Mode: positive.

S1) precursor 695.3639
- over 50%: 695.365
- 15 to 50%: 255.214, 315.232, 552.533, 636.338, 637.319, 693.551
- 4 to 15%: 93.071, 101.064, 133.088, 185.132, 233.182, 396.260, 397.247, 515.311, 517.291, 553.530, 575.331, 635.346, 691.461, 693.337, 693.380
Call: Best ion formula, uncertain: C36H55O13+. This scan alone may not settle the call. Retention 6.0 min.

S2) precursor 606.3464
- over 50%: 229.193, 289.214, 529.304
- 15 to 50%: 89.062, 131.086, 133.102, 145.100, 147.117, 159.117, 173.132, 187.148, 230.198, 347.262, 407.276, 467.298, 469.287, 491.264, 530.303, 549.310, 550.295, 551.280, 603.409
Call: Best ion formula, uncertain: C29H52NO12+. This scan alone may not settle the call. Retention 6.0 min.

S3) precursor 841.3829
- over 50%: 841.386 [C39H62NaO18+ precursor]
- 15 to 50%: 279.210 [C21H27+], 781.364, 839.409
- 4 to 15%: 119.086 [C9H11+], 133.099, 169.101 [C13H13+], 195.117 [C15H15+], 210.135, 223.148 [C17H19+], 252.130, 280.215, 297.241, 339.234, 539.293, 540.303 [C30H45NaO7+•], 541.281, 601.304, 661.324, 721.338, 779.387, 782.364
Call: Best ion formula, uncertain: C39H62NaO18+. This ion alone may not settle the call. Confidence 0.74. Retention 6.0 min.

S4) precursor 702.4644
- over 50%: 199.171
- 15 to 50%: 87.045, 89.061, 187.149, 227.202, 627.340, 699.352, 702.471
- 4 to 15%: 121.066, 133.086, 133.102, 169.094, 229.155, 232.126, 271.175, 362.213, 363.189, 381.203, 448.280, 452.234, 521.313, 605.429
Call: Best ion formula, uncertain: C33H68NO14+. This scan alone may not settle the call. Retention 6.0 min.

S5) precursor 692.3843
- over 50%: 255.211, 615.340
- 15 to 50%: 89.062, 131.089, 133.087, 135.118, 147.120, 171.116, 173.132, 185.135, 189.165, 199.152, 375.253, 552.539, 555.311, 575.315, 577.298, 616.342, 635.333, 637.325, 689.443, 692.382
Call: Best ion formula, uncertain: C33H58NO14+. This scan alone may not settle the call. Retention 6.1 min.

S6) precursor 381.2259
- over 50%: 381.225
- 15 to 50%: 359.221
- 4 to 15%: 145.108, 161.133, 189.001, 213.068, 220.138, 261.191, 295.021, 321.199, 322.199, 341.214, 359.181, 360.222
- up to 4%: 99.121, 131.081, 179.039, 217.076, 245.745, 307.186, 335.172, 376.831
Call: Best ion formula, uncertain: C19H34NaO6+. This scan alone may not settle the call. Retention 6.1 min.

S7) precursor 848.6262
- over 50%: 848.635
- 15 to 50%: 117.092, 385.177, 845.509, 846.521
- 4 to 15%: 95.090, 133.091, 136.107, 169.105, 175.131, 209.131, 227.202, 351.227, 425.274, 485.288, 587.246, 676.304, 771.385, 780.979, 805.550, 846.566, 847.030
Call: Best ion formula, uncertain: C42H90NO15+. This ion alone may not settle the call. Retention 6.1 min.

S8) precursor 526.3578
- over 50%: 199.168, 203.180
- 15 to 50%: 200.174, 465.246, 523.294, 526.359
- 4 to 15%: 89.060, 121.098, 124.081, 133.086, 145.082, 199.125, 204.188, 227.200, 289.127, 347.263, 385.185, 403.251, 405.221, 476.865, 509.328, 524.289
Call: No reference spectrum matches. No formula scored well. Small ions: 89.060 C4H9O2+. Retention 6.1 min.

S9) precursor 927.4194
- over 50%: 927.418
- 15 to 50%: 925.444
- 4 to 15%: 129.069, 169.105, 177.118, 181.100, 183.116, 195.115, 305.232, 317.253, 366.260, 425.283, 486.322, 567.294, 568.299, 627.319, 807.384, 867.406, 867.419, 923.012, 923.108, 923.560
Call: Best ion formula, uncertain: C43H68NaO20+. This scan alone may not settle the call. Retention 6.1 min.

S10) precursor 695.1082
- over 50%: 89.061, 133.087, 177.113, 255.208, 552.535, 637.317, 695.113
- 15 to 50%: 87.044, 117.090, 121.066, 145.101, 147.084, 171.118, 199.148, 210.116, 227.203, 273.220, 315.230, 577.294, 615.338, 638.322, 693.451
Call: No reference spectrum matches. No formula scored well. Small ions: 145.101 C11H13+, 87.044 C4H7O2+. Retention 6.1 min.

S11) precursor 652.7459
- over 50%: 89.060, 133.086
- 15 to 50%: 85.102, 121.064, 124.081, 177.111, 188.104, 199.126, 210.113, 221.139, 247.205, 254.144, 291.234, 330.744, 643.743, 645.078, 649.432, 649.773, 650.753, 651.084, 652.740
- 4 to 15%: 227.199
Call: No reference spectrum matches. No formula scored well. Small ions: 89.060 C4H9O2+, 85.102 C6H13+. Commonly read as 89.060 (polyethylene glycol unit), though other structures fit. Retention 6.1 min.

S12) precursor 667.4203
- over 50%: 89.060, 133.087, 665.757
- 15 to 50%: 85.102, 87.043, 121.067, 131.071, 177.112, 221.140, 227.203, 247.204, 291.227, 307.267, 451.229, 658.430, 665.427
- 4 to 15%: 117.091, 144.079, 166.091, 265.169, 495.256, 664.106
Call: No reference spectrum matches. No formula scored well. Small ions: 131.071 C6H11O3+, 89.060 C4H9O2+, 87.043 C4H7O2+. Commonly read as 89.060 (polyethylene glycol unit), though other structures fit. Retention 6.1 min.

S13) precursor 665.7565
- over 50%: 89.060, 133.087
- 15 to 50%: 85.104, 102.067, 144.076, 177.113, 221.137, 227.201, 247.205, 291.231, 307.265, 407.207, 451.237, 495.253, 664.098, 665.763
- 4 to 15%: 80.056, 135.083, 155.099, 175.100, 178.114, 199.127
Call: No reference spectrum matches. No formula scored well. Small ions: 144.076 C5H10N3O2+, 89.060 C4H9O2+. Commonly read as 89.060 (polyethylene glycol unit), though other structures fit. Retention 6.1 min.

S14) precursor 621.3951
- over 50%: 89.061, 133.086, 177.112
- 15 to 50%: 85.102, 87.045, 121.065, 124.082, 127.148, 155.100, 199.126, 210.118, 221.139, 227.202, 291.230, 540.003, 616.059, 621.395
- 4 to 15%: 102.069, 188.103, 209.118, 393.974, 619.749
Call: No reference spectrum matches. No formula scored well. Small ions: 127.148 C9H19+, 121.065 C8H9O+. Retention 6.1 min.

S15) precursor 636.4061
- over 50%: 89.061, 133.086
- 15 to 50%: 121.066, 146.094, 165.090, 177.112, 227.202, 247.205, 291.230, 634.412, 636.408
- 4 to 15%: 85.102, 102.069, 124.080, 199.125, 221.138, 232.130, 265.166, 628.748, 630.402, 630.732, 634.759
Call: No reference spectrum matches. No formula scored well. Retention 6.1 min.

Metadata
Organism: Homo sapiens
Instrument: maXis impact HD
Preparation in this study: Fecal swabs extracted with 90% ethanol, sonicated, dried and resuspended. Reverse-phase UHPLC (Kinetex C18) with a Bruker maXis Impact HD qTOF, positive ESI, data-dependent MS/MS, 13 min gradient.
Material: stool (fecal swab)
Extract: 90% ethanol-water
Method: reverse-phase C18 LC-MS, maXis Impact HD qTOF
Dataset: American Gut Phase 1 - Metabolomics
Tags: human, stool, fecal, metabolome
